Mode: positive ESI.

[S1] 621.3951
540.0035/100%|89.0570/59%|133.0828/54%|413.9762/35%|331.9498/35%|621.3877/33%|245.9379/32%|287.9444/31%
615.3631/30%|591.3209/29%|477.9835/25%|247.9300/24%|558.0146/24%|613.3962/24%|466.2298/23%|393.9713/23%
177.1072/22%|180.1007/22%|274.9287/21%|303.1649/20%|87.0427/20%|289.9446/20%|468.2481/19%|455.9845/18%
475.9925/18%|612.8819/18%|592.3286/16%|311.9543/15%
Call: Best ion formula, uncertain: C30H57N2O11+. This ion alone may not settle the call. Much of the strong signal is not assigned to this ion. RT = 217 s

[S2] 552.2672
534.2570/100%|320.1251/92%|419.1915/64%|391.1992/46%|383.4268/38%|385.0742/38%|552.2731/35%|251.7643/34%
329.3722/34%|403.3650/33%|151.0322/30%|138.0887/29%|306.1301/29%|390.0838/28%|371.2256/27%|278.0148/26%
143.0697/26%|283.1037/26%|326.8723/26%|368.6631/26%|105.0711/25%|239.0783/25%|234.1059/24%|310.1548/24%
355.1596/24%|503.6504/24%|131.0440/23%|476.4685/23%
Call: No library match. Ranked ion formulas (unconfirmed): C30H38N3O7+ (63% of fragment height). Mass differences fit H2O to 534.2570. RT = 144 s

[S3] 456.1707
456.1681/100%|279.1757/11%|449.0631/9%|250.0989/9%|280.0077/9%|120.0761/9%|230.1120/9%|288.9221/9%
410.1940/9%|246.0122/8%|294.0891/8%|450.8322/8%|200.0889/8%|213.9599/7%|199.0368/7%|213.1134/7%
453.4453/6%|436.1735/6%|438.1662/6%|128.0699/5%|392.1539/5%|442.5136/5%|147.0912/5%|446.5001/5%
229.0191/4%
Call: Best ion formula, uncertain: C25H27N3NaO2S+. This ion alone may not settle the call. RT = 39 s.
Assigned peaks: 456.1681: precursor | 250.0989: C12H16N3OS+ | 230.1120: C12H17NNaO2+ | 147.0912: C9H11N2+ | 128.0699: C6H10NO2+

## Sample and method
Sample origin: Homo sapiens
Acquired on: maXis
Study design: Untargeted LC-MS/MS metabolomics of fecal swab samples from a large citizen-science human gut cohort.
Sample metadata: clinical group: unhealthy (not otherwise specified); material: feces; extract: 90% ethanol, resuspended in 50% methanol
Study: AmericanGut3K dataset
Repository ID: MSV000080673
